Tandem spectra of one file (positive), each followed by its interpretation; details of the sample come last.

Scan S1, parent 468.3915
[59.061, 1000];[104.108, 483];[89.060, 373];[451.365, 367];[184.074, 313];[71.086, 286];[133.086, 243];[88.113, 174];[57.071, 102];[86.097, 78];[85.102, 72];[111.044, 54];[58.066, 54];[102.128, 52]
Losses from the precursor: NH3 to 451.365. By mass alone: 104.108 C5H14NO+, 102.128 C6H16N+, 89.060 C4H9O2+, 88.113 C5H14N+, 86.097 C5H12N+, 85.102 C6H13+, 71.086 C5H11+, 59.061 C2H7N2+, 58.066 C3H8N+, 57.071 C4H9+. Often a marker: 104.108 (choline), 89.060 (polyethylene glycol unit); isomers are possible. It comes off at 4.0 min.

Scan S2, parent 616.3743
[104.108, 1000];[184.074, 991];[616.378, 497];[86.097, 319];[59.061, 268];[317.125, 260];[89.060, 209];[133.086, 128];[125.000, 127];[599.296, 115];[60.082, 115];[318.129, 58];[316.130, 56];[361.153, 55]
By mass alone: 104.108 C5H14NO+, 89.060 C4H9O2+, 86.097 C5H12N+, 60.082 C3H10N+, 59.061 C2H7N2+. Often a marker: 104.108 (choline), 89.060 (polyethylene glycol unit); isomers are possible. It comes off at 4.0 min.

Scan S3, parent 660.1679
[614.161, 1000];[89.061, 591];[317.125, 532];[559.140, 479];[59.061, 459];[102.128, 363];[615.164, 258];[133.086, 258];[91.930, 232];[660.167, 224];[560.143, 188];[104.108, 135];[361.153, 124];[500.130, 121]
By mass alone: 104.108 C5H14NO+, 102.128 C6H16N+, 89.061 C4H9O2+, 59.061 C2H7N2+. Often a marker: 89.061 (polyethylene glycol unit); isomers are possible. It comes off at 4.0 min.

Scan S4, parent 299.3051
[282.280, 1000] <C18H36NO+>;[283.283, 150];[299.306, 94] <precursor>;[106.066, 40];[71.086, 31];[81.071, 25];[57.071, 23]
[M+H]+ of C18H38N2O; a weak lead is N-(2-aminoethyl)hexadecanamide, CCCCCCCCCCCCCCCC(=O)NCCN or something close to it. (p = 0.60). It comes off at 4.0 min.
Ranked candidates for C18H38N2O [M+H]+: N-(2-aminoethyl)hexadecanamide, CCCCCCCCCCCCCCCC(=O)NCCN: 60% | none of these: 40%

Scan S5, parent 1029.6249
[104.108, 1000] <C5H14NO+>;[534.296, 520];[86.097, 228] <C5H12N+>;[184.074, 148];[91.934, 116];[1029.637, 98] <precursor>;[91.928, 94];[475.220, 82];[518.320, 35];[459.246, 32];[105.111, 32];[146.982, 27];[719.251, 27];[880.011, 24]
Ion formula probably C48H100KN2O14P2+. This ion alone may not settle the call. (p = 0.77). It comes off at 4.0 min.

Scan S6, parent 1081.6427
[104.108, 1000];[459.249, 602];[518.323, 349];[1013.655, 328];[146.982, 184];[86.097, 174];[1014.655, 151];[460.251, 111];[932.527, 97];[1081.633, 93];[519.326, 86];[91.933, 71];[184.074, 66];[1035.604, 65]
By mass alone: 104.108 C5H14NO+, 86.097 C5H12N+. Often a marker: 104.108 (choline); isomers are possible. It comes off at 3.9 min.

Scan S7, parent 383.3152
[103.076, 1000] <C5H11O2+>;[227.128, 950] <C12H19O4+>;[81.071, 727] <C6H9+>;[71.086, 705] <C5H11+>;[121.065, 541] <C8H9O+>;[85.102, 487] <C6H13+>;[95.086, 402] <C7H11+>;[57.071, 352] <C4H9+>;[97.102, 300] <C7H13+>;[83.086, 299] <C6H11+>;[93.070, 296] <C7H9+>;[69.071, 282] <C5H9+>;[109.102, 246] <C8H13+>;[165.092, 218] <C10H13O2+>
Ion formula probably C23H43O4+. This ion alone may not settle the call. (p = 0.76). It comes off at 4.0 min.

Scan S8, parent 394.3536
[59.061, 1000];[377.327, 257] <C21H45O5+>;[89.060, 225];[71.086, 172] <C5H11+>;[195.123, 142] <C8H19O5+>;[57.071, 128] <C4H9+>;[85.102, 111] <C6H13+>;[133.086, 82];[378.329, 39];[177.113, 24]
C21H48NO5+; most likely C21H44O5 as [M+NH4]+. No structure assigned. Class: Organooxygen compounds. (p = 0.94). It comes off at 4.0 min.
Ranked candidates for C21H44O5 [M+NH4]+: 2-[2-[2-(2-tridecoxyethoxy)ethoxy]ethoxy]ethanol, CCCCCCCCCCCCCOCCOCCOCCOCCO: 31% | CCCCCCCCCCCC(C)OCCOCCOCCOCCO (in silico): 3% | none of these: 66%

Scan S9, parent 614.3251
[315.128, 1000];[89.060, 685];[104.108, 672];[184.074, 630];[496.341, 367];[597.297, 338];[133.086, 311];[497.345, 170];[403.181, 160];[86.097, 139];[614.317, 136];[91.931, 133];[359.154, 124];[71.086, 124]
By mass alone: 104.108 C5H14NO+, 89.060 C4H9O2+, 86.097 C5H12N+, 71.086 C5H11+. Often a marker: 104.108 (choline), 89.060 (polyethylene glycol unit); isomers are possible. It comes off at 3.9 min.

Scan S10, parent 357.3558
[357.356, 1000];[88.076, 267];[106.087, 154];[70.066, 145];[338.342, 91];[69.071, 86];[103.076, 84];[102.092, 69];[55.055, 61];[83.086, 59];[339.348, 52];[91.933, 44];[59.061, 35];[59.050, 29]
Losses from the precursor: H2O to 339.348. By mass alone: 106.087 C4H12NO2+, 88.076 C4H10NO+, 83.086 C6H11+, 70.066 C4H8N+, 69.071 C5H9+, 59.061 C2H7N2+, 59.050 C3H7O+, 55.055 C4H7+. Often a marker: 70.066 (proline immonium); isomers are possible. It comes off at 4.0 min.

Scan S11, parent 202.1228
[202.123, 1000] <precursor>;[174.092, 431] <C11H12NO+>;[175.095, 37];[173.084, 14];[102.092, 11];[145.089, 10]
Tentatively 6-ethoxy-2,4-dimethylquinoline, CCOc1ccc2nc(C)cc(C)c2c1 (C13H15NO, [M+H]+). Class: Quinolines and derivatives. (p = 0.67). It comes off at 4.0 min.
Ranked candidates for C13H15NO [M+H]+: 6-ethoxy-2,4-dimethylquinoline, CCOc1ccc2nc(C)cc(C)c2c1: 67% | none of these: 33%

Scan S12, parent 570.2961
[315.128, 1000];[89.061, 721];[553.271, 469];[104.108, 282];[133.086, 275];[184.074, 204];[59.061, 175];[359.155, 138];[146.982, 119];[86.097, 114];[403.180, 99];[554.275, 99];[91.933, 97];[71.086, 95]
Losses from the precursor: NH3 to 553.271. By mass alone: 104.108 C5H14NO+, 89.061 C4H9O2+, 86.097 C5H12N+, 71.086 C5H11+, 59.061 C2H7N2+. Often a marker: 104.108 (choline), 89.061 (polyethylene glycol unit); isomers are possible. It comes off at 4.0 min.

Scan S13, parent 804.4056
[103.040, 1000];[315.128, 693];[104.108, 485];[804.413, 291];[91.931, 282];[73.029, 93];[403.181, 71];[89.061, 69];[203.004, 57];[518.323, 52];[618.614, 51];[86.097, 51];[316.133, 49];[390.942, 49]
By mass alone: 104.108 C5H14NO+, 103.040 C4H7O3+, 89.061 C4H9O2+, 86.097 C5H12N+, 73.029 C3H5O2+. Often a marker: 104.108 (choline); isomers are possible. It comes off at 4.0 min.

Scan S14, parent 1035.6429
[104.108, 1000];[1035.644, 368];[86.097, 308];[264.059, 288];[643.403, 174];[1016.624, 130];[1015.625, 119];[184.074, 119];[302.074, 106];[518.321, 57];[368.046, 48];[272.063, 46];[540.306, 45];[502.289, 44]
By mass alone: 104.108 C5H14NO+, 86.097 C5H12N+. Often a marker: 104.108 (choline); isomers are possible. It comes off at 4.0 min.

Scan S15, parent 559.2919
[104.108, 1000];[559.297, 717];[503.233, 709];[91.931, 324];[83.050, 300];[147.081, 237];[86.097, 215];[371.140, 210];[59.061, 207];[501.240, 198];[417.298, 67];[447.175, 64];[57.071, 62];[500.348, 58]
Losses from the precursor: C4H8 to 503.233. By mass alone: 104.108 C5H14NO+, 86.097 C5H12N+, 59.061 C2H7N2+, 57.071 C4H9+. Often a marker: 104.108 (choline), 86.097 (leucine or isoleucine immonium); isomers are possible. It comes off at 4.0 min.

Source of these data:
Species: Homo sapiens
Mass spectrometer: Q-Exactive
Preparation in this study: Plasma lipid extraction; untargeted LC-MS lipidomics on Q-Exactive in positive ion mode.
Clinical group: normal control
Material: plasma
Method: positive mode LC-MS, Q-Exactive
Data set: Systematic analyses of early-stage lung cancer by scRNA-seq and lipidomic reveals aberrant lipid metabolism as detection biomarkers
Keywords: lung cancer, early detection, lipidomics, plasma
